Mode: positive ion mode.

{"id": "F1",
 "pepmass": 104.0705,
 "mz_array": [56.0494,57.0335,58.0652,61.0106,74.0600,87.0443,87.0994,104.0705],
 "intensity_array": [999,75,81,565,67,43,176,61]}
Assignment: Ion C4H10NO2+, likely [M+H]+ of C4H9NO2; structure open. Estimated probability 0.86. Retention time: 13.8 min. CE 50.
Ranked candidates for C4H9NO2 [M+H]+: (3-aminooxetan-3-yl)methanol, NC1(CO)COC1 0.11; not listed 0.89
Fragment ions: 56.0494 C3H6N+ (CH4O2 lost); 57.0335 C3H5O+ (CH5NO lost); 58.0652 C3H8N+ (CH2O2 lost); 74.0600 C3H8NO+ (CH2O lost); 87.0443 C4H7O2+ (NH3 lost); 104.0705 C4H10NO2+ precursor

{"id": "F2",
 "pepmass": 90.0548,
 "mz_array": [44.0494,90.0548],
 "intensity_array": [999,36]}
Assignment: [M+H]+ of C3H7NO2; best candidate, uncertain: Alanine, CC(N)C(=O)O. Class: Carboxylic acids and derivatives. Estimated probability 0.51. Retention time: 13.8 min. CE 50.
Ranked candidates for C3H7NO2 [M+H]+: Alanine, CC(N)C(=O)O 0.51; Sarcosine, CNCC(=O)O 0.13; not listed 0.36
Fragment ions: 44.0494 C2H6N+ (CH2O2 lost); 90.0548 C3H8NO2+ precursor

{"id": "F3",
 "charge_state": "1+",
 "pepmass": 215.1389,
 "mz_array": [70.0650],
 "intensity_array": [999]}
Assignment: Likely H-Pro-Val-OH, CC(C)C(NC(=O)C1CCCN1)C(=O)O or a close isomer (C10H18N2O3, [M+H]+). Class: Carboxylic acids and derivatives. Estimated probability 0.78. Retention time: 13.8 min. CE 50.
Ranked candidates for C10H18N2O3 [M+H]+: H-Pro-Val-OH, CC(C)C(NC(=O)C1CCCN1)C(=O)O 0.78; not listed 0.22
Fragment ions: 70.0650 C4H8N+

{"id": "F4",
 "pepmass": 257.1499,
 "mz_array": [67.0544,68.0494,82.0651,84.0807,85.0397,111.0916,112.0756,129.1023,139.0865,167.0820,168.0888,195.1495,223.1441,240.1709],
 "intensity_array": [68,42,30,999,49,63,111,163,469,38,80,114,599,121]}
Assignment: Ion C12H21N2O4+, likely [M+H]+ of C12H20N2O4; structure open. Class: Carboxylic acids and derivatives. A better scan would help confirm this. Estimated probability 0.70. The spectrum may be mixed. Retention time: 13.8 min. CE 50.
Ranked candidates for C12H20N2O4 [M+H]+: CCC(C)C(NC(=O)CN1CCCC1=O)C(=O)O 0.09; CC(C)CC(NC(=O)C1CCCN1C=O)C(=O)O (in silico) 0.05; CCC(C)C(NC(=O)C1CCCN1C=O)C(=O)O (in silico) 0.05; CC(C)CC(NC(=O)CN1CCCC1=O)C(=O)O 0.03; not listed 0.78
Fragment ions: 67.0544 C5H7+; 68.0494 C4H6N+; 84.0807 C5H10N+; 85.0397 C3H5N2O+; 111.0916 C6H11N2+; 112.0756 C6H10NO+; 129.1023 C6H13N2O+; 139.0865 C7H11N2O+; 195.1495 C11H19N2O+ (CH2O3 lost)

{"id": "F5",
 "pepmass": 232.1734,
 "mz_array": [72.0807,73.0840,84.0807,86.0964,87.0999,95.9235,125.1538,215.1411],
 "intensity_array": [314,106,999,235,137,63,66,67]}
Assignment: Ion C11H23N2O3+, likely [M+H]+ of C11H22N2O3; structure open. Class: Carboxylic acids and derivatives. What was isolated is the M+1 isotope of that ion. Estimated probability 0.72. Retention time: 13.8 min. CE 50.

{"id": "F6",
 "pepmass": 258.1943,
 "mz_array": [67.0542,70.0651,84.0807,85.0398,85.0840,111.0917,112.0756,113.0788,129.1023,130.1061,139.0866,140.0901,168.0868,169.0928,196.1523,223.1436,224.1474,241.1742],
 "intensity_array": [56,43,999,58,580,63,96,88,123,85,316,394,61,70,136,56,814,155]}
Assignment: Small ions: 139.0866 C7H11N2O+, 129.1023 C6H13N2O+, 111.0917 C6H11N2+, 85.0398 C3H5N2O+, 84.0807 C5H10N+, 67.0542 C5H7+. Commonly read as 84.0807 (lysine or pipecolate immonium), though other structures fit. The spectrum may be mixed. Retention time: 13.8 min. CE 50.

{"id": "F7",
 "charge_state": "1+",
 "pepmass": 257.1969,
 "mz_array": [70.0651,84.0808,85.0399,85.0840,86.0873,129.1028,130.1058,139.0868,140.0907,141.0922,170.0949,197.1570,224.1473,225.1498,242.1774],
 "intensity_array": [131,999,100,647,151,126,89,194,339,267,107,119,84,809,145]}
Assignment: The ion is C12H25N4O2+. A better scan would help confirm this. Much of the strong signal is not assigned to this ion. Retention time: 13.8 min. CE 50.

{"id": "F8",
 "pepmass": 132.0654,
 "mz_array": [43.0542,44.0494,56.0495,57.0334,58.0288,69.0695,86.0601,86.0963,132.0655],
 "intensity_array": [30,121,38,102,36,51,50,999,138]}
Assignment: The ion is C5H10NO3+. Much of the strong signal is not assigned to this ion. The spectrum may be mixed. Retention time: 13.8 min. CE 50.

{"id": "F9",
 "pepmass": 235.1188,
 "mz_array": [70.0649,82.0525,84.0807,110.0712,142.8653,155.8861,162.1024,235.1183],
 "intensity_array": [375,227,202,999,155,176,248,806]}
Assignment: Likely Cyclo(his-pro), O=C1C(Cc2cnc[nH]2)N=C(O)C2CCCN12 (C11H14N4O2, [M+H]+). Class: Carboxylic acids and derivatives. Estimated probability 0.83. Retention time: 13.8 min. CE 50.
Ranked candidates for C11H14N4O2 [M+H]+: Cyclo(his-pro), O=C1C(Cc2cnc[nH]2)N=C(O)C2CCCN12 0.83; not listed 0.17
Fragment ions: 70.0649 C4H8N+ pyrrolinium (proline/pyrrolidine immonium); 84.0807 C5H10N+; 110.0712 C5H8N3+ histidine immonium; 162.1024 C9H12N3+ (C2H3NO2 lost); 235.1183 C11H15N4O2+ precursor

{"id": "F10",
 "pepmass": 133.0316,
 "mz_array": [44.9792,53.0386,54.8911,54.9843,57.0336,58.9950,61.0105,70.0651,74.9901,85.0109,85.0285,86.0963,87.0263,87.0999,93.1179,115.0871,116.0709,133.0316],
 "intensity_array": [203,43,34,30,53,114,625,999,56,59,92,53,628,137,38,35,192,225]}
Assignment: Mass differences fit CH2O2 to 87.0263. Small ions: 85.0285 C4H5O2+, 57.0336 C3H5O+. The spectrum may be mixed. Retention time: 13.8 min. CE 50.

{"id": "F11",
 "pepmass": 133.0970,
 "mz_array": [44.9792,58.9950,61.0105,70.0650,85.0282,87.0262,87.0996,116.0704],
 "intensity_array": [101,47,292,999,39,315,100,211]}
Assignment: Ion C5H13N2O2+, likely [M+H]+ of C5H12N2O2; structure open. A better scan would help confirm this. Estimated probability 0.89. Retention time: 13.8 min. CE 50.
Ranked candidates for C5H12N2O2 [M+H]+: Ornithine, NCCCC(N)C(=O)O 0.26; not listed 0.74
Fragment ions: 70.0650 C4H8N+ (CH5NO2 lost); 116.0704 C5H10NO2+ (NH3 lost)

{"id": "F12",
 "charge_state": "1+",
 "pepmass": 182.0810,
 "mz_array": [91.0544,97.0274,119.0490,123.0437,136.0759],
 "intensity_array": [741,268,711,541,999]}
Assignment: [M+H]+ of C9H11NO3; a weak lead is Tyrosine, NC(Cc1ccc(O)cc1)C(=O)O or something close to it. Estimated probability 0.53. Retention time: 13.8 min. CE 50.
Ranked candidates for C9H11NO3 [M+H]+: Tyrosine, NC(Cc1ccc(O)cc1)C(=O)O 0.37; 3-Hydroxyphenylalanine, NC(Cc1cccc(O)c1)C(=O)O 0.04; not listed 0.59
Fragment ions: 91.0544 C7H7+ (C2H5NO3 lost); 97.0274 C5H5O2+ (C4H7NO lost); 119.0490 C8H7O+ (CH5NO2 lost); 123.0437 C7H7O2+ (C2H5NO lost); 136.0759 C8H10NO+ (CH2O2 lost)

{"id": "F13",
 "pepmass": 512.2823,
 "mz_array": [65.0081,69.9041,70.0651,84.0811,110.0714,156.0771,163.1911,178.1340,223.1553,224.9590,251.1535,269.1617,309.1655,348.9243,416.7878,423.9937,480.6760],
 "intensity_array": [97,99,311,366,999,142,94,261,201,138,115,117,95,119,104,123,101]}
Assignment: Ion C22H38N7O7+, likely [M+H]+ of C22H37N7O7; structure open. Class: Polypeptides. A better scan would help confirm this. Estimated probability 0.90. Retention time: 13.8 min. CE 50.
Ranked candidates for C22H37N7O7 [M+H]+: CCC(C)C(NC(=O)C(N)Cc1cnc[nH]1)C(=O)NC(CCCCN)C(=O)NC(CC(=O)O)C(=O)O (in silico) 0.06; CC(C)CC(NC(=O)C(N)Cc1cnc[nH]1)C(=O)NC(CCCCN)C(=O)NC(CC(=O)O)C(=O)O (in silico) 0.04; not listed 0.90
Fragment ions: 70.0651 C4H8N+; 84.0811 C5H10N+; 110.0714 C5H8N3+; 156.0771 C6H10N3O2+; 178.1340 C10H16N3+; 223.1553 C11H19N4O+; 251.1535 C17H19N2+; 269.1617 C14H23NO4+•; 309.1655 C12H25N2O7+

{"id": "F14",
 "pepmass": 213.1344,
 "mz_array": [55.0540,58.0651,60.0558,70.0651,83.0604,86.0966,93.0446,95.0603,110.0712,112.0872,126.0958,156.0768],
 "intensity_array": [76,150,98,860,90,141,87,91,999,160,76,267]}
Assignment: Ion C9H17N4O2+, likely [M+H]+ of C9H16N4O2; structure open. Class: Carboxylic acids and derivatives. Estimated probability 0.73. Retention time: 13.8 min. CE 50.
Fragment ions: 55.0540 C4H7+; 58.0651 C3H8N+; 70.0651 C4H8N+; 83.0604 C4H7N2+; 86.0966 C5H12N+; 93.0446 C5H5N2+; 95.0603 C5H7N2+; 110.0712 C5H8N3+; 112.0872 C5H10N3+; 156.0768 C6H10N3O2+ (C3H7N lost)

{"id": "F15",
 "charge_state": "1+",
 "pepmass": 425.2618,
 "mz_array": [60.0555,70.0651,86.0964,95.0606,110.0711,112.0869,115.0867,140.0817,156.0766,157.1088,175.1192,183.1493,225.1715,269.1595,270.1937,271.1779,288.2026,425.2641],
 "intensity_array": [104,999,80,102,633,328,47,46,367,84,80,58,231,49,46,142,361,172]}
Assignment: [M+H]+ of C18H32N8O4; a weak lead is CC(C)CC(NC(=O)C(N)CCCN=C(N)N)C(=O)NC(Cc1cnc[nH]1)C(=O)O or something close to it. Class: Polypeptides. Estimated probability 0.52. Retention time: 13.8 min. CE 50.
Ranked candidates for C18H32N8O4 [M+H]+: CC(C)CC(NC(=O)C(N)CCCN=C(N)N)C(=O)NC(Cc1cnc[nH]1)C(=O)O 0.13; CCC(C)C(NC(=O)C(N)CCCN=C(N)N)C(=O)NC(Cc1cnc[nH]1)C(=O)O 0.06; not listed 0.81
Fragment ions: 70.0651 C4H8N+; 86.0964 C5H12N+; 95.0606 C5H7N2+; 110.0711 C5H8N3+; 112.0869 C5H10N3+; 115.0867 C5H11N2O+; 140.0817 C6H10N3O+; 156.0766 C6H10N3O2+; 157.1088 C6H13N4O+; 175.1192 C6H15N4O2+; 183.1493 C10H19N2O+; 225.1715 C11H21N4O+; 288.2026 C12H26N5O3+; 425.2641 C18H33N8O4+ precursor

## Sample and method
Sample origin: Escherichia coli
Instrument: Thermo Orbitrap Exploris 240
Material: culture supernatant
Time: 4 h
Strain: clinical isolate
Dose: 4x MIC
Title: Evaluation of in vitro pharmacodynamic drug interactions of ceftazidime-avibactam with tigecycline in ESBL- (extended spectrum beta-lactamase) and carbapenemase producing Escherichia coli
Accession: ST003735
